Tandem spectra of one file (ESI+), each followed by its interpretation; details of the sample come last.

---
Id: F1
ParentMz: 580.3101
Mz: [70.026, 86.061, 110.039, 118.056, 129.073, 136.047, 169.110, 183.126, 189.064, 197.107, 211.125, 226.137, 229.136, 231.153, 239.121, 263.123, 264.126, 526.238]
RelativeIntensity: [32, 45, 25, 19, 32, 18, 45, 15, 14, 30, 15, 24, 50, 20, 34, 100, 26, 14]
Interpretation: Unknown. RT = 230 s

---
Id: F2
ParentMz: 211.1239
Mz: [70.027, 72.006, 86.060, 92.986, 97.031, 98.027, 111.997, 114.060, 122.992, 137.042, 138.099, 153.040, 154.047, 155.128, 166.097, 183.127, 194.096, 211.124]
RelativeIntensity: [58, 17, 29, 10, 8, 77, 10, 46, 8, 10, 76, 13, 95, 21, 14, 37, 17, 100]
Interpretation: Losses from the precursor: NH3 to 194.096. RT = 236 s

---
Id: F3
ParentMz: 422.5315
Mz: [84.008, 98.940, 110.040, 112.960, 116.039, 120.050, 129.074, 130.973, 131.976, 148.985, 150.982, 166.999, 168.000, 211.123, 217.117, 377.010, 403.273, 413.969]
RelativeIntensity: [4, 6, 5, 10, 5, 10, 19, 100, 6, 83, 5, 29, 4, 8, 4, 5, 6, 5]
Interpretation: Likely inorganic or metal-containing ion. (p = 0.80). RT = 244 s

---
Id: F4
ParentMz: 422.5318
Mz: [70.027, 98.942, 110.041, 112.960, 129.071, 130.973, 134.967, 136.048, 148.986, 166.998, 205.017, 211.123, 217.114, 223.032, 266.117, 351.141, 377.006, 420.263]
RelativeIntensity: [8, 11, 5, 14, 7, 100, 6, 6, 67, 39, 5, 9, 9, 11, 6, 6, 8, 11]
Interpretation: Likely inorganic or metal-containing ion. (p = 0.80). RT = 247 s

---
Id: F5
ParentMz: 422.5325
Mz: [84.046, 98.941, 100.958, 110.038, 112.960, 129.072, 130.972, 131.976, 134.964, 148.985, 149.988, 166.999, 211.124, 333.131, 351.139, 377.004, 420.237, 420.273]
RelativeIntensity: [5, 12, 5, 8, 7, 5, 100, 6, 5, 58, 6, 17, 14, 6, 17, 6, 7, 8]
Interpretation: Likely inorganic or metal-containing ion. (p = 0.80). RT = 254 s

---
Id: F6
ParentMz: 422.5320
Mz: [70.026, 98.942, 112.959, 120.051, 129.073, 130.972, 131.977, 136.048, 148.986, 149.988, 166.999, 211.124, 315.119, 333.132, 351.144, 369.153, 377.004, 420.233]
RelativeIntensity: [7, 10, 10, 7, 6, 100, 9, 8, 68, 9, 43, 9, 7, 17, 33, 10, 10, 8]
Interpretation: Likely inorganic or metal-containing ion. A better scan would help confirm this. (p = 0.78). RT = 255 s

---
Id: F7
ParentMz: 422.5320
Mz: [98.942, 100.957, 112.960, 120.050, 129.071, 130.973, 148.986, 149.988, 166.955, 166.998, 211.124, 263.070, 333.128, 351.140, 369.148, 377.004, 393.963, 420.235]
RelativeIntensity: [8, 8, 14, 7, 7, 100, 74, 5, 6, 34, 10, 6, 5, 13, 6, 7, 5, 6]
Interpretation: Likely inorganic or metal-containing ion. (p = 0.80). RT = 257 s

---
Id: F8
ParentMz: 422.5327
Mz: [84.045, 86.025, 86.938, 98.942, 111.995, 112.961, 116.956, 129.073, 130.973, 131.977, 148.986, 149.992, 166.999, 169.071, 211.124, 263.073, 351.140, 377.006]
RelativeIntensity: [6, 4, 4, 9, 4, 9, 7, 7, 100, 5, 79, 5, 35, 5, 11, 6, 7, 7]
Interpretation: Likely inorganic or metal-containing ion. (p = 0.80). RT = 259 s

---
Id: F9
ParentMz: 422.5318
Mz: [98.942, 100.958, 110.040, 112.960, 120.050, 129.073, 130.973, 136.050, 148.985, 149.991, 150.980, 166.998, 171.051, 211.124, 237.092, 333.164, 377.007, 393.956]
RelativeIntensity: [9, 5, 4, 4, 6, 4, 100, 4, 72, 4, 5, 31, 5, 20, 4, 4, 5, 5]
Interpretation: Likely inorganic or metal-containing ion. (p = 0.80). RT = 260 s

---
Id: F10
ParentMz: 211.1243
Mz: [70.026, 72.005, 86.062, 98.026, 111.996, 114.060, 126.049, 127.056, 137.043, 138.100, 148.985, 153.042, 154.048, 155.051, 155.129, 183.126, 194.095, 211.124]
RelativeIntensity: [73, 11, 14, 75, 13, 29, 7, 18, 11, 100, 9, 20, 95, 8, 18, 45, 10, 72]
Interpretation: No confident match or formula. RT = 268 s

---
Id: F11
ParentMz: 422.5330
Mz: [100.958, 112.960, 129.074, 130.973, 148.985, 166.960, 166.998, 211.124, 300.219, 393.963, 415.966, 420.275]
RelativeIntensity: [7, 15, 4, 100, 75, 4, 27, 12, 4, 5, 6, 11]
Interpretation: Likely inorganic or metal-containing ion. (p = 0.80). RT = 293 s

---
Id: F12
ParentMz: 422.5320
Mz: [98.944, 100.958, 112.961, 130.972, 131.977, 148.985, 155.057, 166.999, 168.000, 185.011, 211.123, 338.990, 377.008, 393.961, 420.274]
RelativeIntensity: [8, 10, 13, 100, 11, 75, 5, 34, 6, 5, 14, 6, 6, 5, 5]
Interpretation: Likely inorganic or metal-containing ion. (p = 0.80). RT = 294 s

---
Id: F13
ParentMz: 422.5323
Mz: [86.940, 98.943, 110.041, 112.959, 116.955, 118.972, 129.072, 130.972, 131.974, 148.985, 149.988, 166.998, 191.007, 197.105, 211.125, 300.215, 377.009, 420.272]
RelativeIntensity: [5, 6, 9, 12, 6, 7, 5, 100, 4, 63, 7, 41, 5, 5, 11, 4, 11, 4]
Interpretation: Likely inorganic or metal-containing ion. (p = 0.80). RT = 296 s

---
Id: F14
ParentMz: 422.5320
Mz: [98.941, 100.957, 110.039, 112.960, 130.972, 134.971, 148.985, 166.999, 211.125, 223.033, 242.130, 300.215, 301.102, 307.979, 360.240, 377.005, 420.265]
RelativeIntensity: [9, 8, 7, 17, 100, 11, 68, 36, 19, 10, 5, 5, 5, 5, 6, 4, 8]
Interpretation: Likely inorganic or metal-containing ion. (p = 0.80). RT = 297 s

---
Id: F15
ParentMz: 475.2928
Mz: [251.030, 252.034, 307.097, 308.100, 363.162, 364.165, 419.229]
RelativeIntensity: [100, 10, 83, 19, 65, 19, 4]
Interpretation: Best ion formula, uncertain: C26H35N8O+. Another ion of the same compound would help confirm this. Much of the strong signal is not assigned to this ion. RT = 339 s

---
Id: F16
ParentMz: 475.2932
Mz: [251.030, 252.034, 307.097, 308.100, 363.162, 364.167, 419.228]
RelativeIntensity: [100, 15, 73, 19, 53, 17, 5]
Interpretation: Best ion formula, uncertain: C26H35N8O+. Another ion of the same compound would help confirm this. Much of the strong signal is not assigned to this ion. RT = 341 s

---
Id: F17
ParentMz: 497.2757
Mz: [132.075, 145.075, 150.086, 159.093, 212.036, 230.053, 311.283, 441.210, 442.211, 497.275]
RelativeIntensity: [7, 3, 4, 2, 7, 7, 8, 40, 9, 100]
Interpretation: Best ion formula, uncertain: C26H34N8NaO+. A better scan would help confirm this. RT = 342 s

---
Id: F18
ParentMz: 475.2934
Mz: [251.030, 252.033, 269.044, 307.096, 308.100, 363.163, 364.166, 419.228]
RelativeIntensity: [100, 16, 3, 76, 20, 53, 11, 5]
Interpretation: Best ion formula, uncertain: C26H35N8O+. Another ion of the same compound would help confirm this. Much of the strong signal is not assigned to this ion. RT = 343 s

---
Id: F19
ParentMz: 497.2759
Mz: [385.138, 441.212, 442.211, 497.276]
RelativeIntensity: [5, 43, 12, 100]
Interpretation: Best ion formula, uncertain: C27H37N4O5+. A better scan would help confirm this. (p = 0.70). RT = 349 s.
Peaks: 441.212: C23H29N4O5+ loss of C4H8; 497.276: C27H37N4O5+ precursor

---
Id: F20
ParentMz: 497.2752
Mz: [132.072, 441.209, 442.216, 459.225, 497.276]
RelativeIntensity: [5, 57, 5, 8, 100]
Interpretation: Best ion formula, uncertain: C27H37N4O5+. A better scan would help confirm this. RT = 353 s

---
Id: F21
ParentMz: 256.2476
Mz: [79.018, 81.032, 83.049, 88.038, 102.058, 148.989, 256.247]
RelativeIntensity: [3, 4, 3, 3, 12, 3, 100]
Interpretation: Unknown. RT = 354 s

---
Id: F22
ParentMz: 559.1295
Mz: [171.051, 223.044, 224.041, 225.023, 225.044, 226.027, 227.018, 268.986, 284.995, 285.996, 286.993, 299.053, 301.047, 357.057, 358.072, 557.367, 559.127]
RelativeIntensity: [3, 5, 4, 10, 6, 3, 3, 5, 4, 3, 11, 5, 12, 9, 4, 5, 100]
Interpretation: Best ion formula, uncertain: C26H25ClN6NaO3S+. A better scan would help confirm this. (p = 0.69). RT = 372 s.
Peaks: 171.051: C5H7N4O3+; 299.053: C20H11OS+; 559.127: C26H25ClN6NaO3S+ precursor
Chance of each structure for C26H25ClN6O3S [M+Na]+: 8% N#CCCN(C1CCCC1)S(=O)(=O)c1ccc(Nc2ncc3c(n2)-c2ccc(Cl)cc2NC(=O)C3)cc1; 3% [C-]#[N+]CCN(C1CCCC1)S(=O)(=O)c1ccc(Nc2ncc3c(n2)-c2ccc(Cl)cc2NC(=O)C3)cc1; 89% none of these

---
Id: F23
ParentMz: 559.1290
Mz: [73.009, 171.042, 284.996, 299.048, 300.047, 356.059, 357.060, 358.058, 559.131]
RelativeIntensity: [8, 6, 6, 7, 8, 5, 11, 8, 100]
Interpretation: Best ion formula, uncertain: C26H25ClN6NaO3S+. A better scan would help confirm this. (p = 0.67). RT = 374 s.
Chance of each structure for C26H25ClN6O3S [M+Na]+: 8% N#CCCN(C1CCCC1)S(=O)(=O)c1ccc(Nc2ncc3c(n2)-c2ccc(Cl)cc2NC(=O)C3)cc1; 3% [C-]#[N+]CCN(C1CCCC1)S(=O)(=O)c1ccc(Nc2ncc3c(n2)-c2ccc(Cl)cc2NC(=O)C3)cc1; 89% none of these

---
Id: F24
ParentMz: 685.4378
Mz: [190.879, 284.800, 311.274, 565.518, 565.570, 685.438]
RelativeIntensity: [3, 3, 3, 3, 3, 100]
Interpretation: Ion formula C42H63NaO4P+; adduct and structure open. Another ion of the same compound would help confirm this. RT = 427 s

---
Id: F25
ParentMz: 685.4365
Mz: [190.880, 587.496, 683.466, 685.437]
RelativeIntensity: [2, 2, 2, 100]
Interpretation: Best ion formula, uncertain: C42H63NaO4P+. Another ion of the same compound would help confirm this. RT = 440 s

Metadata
Species: Staphylococcus sp.
Mass spectrometer: impact HD
Preparation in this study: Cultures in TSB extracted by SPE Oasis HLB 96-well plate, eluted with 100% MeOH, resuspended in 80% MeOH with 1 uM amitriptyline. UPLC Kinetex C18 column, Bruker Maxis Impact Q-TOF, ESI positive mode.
This injection: setting: human skin isolate; medium: TSB; material: culture extract of skin isolate; extract: SPE HLB, 100% MeOH elution
Title: Human Skin Microbiome Isolates
Accession: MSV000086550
